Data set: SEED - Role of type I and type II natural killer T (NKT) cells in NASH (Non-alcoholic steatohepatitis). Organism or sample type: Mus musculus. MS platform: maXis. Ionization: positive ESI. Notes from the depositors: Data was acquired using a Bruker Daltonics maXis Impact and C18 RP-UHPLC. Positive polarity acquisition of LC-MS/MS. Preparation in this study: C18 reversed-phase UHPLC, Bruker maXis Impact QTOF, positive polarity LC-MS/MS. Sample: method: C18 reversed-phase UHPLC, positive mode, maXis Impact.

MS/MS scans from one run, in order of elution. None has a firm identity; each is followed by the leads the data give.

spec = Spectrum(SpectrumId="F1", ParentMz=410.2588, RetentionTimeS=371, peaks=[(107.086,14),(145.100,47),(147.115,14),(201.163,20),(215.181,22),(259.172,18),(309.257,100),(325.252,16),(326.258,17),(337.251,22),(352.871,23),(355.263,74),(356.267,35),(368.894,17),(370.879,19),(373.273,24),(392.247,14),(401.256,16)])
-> Mass differences fit H2O to 392.247. By mass alone: 145.100 C11H13+, 107.086 C8H11+.

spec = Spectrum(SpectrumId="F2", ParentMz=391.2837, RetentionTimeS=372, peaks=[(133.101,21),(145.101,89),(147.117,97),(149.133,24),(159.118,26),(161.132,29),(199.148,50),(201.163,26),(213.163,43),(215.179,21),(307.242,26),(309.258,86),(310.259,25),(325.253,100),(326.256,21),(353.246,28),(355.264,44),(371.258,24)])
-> [M+H]+ of C24H38O4; best candidate, uncertain: 12-Ketolithocholic acid, CC(CCC(=O)O)C1CCC2C3CCC4CC(O)CCC4(C)C3CC(=O)C12C.
Candidates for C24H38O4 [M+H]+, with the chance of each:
12-Ketolithocholic acid, CC(CCC(=O)O)C1CCC2C3CCC4CC(O)CCC4(C)C3CC(=O)C12C 52%
7beta-Hydroxy-12-oxo-5beta-cholan-24-oic Acid, CC(CCC(=O)O)C1CCC2C3C(O)CC4CCCCC4(C)C3CC(=O)C12C 4%
something else 44%
Peaks:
355.264 C24H35O2+ (loss of 2 H2O)
325.253 C23H33O+ (loss of CH6O3)
309.258 C23H33+ (loss of CH6O4)
307.242 C23H31+ (loss of CH8O4)
215.179 C16H23+
213.163 C16H21+
201.163 C15H21+
199.148 C15H19+
161.132 C12H17+
159.118 C12H15+
149.133 C11H17+
147.117 C11H15+
145.101 C11H13+
133.101 C10H13+

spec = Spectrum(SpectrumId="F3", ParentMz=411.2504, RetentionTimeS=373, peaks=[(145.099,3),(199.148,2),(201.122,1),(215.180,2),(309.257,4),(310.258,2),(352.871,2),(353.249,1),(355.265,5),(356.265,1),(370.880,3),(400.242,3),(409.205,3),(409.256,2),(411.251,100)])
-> C24H36NaO4+; most likely C24H36O4 as [M+Na]+. No structure assigned.

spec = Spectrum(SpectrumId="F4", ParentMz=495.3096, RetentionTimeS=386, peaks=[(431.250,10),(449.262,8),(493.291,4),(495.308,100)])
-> Ion formula C29H44NaO5+; adduct and structure open. This ion alone may not settle the call.

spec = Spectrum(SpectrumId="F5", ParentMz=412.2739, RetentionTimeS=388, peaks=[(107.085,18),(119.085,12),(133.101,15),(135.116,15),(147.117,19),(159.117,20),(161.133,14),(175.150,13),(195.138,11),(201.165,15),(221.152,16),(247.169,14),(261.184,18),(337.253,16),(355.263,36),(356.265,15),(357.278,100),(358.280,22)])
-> By mass alone: 161.133 C12H17+, 159.117 C12H15+, 147.117 C11H15+, 133.101 C10H13+, 119.085 C9H11+, 107.085 C8H11+.

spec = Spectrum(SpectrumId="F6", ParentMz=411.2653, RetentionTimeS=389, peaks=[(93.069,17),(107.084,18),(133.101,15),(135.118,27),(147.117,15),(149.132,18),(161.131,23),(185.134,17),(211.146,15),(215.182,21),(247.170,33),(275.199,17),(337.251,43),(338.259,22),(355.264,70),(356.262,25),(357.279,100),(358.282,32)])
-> By mass alone: 149.132 C11H17+, 147.117 C11H15+, 133.101 C10H13+, 93.069 C7H9+.

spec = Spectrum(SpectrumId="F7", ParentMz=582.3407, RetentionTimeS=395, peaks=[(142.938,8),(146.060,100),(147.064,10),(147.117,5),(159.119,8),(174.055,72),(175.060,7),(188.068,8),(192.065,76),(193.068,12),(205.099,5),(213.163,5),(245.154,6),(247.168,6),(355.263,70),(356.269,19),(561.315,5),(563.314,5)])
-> C34H48NO7+; most likely C34H47NO7 as [M+H]+. No structure assigned. This scan alone may not settle the call.
Candidates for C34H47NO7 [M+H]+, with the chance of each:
CC(CCC(=O)O)C1CCC2C3C(O)CC4CC(OC(=O)CC5C(=O)Nc6ccccc65)CCC4(C)C3CC(O)C12C (in silico) 18%
something else 82%
Peaks:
355.263 C24H35O2+
247.168 C16H23O2+
245.154 C16H21O2+
213.163 C16H21+
192.065 C10H10NO3+
174.055 C10H8NO2+
147.117 C11H15+
146.060 C9H8NO+

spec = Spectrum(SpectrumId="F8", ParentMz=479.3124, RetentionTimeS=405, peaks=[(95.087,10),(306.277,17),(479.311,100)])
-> Ion formula C29H44NaO4+; adduct and structure open. This ion alone may not settle the call.

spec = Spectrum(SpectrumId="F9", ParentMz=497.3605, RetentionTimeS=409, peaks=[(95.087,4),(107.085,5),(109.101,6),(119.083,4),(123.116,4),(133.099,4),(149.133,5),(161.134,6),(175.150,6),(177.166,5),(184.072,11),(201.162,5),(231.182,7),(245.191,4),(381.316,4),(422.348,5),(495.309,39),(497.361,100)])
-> By mass alone: 149.133 C11H17+, 109.101 C8H13+, 107.085 C8H11+.

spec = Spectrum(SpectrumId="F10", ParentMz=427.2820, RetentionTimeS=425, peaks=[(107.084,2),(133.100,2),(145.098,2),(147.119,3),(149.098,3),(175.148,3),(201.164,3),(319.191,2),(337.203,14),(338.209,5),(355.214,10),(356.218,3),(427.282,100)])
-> Ion formula C25H40NaO4+; adduct and structure open. This ion alone may not settle the call.

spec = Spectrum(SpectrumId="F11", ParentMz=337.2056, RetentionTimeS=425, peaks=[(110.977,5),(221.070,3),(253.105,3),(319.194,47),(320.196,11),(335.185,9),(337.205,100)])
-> Ranked ion formulas (unconfirmed): C18H35Cl2O+ (48% of fragment height). Mass differences fit H2O to 319.194.

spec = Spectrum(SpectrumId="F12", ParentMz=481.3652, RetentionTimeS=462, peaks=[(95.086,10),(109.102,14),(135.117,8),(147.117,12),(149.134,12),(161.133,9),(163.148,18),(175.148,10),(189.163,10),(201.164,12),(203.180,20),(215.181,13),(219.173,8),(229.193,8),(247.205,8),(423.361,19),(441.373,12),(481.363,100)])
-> C30H50NaO3+; most likely C30H50O3 as [M+Na]+. No structure assigned.
Peaks:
481.363 C30H50NaO3+ precursor
247.205 C17H27O+
219.173 C15H23O+
203.180 C15H23+
201.164 C15H21+
189.163 C14H21+
175.148 C13H19+
163.148 C12H19+
161.133 C12H17+
147.117 C11H15+
135.117 C10H15+
109.102 C8H13+
95.086 C7H11+

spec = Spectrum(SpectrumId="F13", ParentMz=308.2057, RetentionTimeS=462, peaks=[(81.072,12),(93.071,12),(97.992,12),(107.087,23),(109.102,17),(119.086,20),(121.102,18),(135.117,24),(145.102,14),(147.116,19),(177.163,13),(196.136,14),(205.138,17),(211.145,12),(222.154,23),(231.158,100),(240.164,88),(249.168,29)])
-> By mass alone: 147.116 C11H15+, 145.102 C11H13+, 135.117 C10H15+, 121.102 C9H13+, 119.086 C9H11+, 109.102 C8H13+.

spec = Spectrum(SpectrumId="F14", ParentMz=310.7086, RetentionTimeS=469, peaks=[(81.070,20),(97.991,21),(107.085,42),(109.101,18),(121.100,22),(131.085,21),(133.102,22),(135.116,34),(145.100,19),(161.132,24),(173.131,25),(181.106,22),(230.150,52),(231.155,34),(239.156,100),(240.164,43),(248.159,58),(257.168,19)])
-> By mass alone: 109.101 C8H13+, 107.085 C8H11+, 81.070 C6H9+.

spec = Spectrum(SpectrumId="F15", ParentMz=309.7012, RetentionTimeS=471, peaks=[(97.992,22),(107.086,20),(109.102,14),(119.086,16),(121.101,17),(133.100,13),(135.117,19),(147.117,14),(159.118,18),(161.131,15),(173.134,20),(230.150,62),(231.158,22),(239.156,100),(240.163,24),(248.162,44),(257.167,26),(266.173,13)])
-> By mass alone: 107.086 C8H11+.

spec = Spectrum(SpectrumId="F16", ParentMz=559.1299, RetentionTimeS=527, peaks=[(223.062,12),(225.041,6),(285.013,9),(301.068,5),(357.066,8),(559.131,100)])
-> Reads as siloxane background ion. This scan alone may not settle the call.

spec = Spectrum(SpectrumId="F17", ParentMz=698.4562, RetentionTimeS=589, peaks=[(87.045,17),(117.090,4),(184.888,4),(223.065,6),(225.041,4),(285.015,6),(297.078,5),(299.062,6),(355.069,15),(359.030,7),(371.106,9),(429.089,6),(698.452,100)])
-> Reads as siloxane background ion.

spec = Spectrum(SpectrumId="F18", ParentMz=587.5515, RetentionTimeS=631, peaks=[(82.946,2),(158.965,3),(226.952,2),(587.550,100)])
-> Ion formula probably C36H72N2NaO2+. This ion alone may not settle the call.

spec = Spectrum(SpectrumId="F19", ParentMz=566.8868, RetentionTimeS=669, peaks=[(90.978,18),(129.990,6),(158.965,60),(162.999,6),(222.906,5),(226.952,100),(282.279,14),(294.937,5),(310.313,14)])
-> Reads as inorganic or metal-containing ion.

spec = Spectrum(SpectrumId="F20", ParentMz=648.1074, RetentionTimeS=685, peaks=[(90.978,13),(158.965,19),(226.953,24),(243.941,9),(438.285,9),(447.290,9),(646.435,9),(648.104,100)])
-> Reads as inorganic or metal-containing ion.

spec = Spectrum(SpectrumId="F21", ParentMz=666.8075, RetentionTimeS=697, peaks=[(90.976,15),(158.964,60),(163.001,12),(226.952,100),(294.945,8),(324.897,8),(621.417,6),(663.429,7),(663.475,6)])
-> Reads as inorganic or metal-containing ion.

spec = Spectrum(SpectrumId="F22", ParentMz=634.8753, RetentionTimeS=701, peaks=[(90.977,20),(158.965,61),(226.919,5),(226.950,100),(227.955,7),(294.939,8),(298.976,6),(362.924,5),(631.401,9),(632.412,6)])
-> Reads as inorganic or metal-containing ion.

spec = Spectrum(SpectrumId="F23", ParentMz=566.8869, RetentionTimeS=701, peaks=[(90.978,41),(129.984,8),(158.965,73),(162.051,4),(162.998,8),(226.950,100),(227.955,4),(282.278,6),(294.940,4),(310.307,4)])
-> Reads as inorganic or metal-containing ion.

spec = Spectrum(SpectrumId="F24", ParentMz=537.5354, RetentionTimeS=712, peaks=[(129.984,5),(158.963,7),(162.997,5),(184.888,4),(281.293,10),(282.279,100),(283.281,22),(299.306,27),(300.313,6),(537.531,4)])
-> Tentatively N-[2-(hexadecanoylamino)ethyl]hexadecanamide, CCCCCCCCCCCCCCCC(=O)NCCNC(=O)CCCCCCCCCCCCCCC or a related isomer (C34H68N2O2, [M+H]+).
Candidates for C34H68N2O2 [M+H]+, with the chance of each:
N-[2-(hexadecanoylamino)ethyl]hexadecanamide, CCCCCCCCCCCCCCCC(=O)NCCNC(=O)CCCCCCCCCCCCCCC 67%
something else 33%
Peaks:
537.531 C34H69N2O2+ precursor
299.306 C18H39N2O+
282.279 C18H36NO+
281.293 C18H37N2+

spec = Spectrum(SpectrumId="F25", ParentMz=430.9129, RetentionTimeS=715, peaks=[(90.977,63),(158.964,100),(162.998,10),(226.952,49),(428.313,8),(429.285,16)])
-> Reads as salt cluster ion (C6H6O12Na7+).
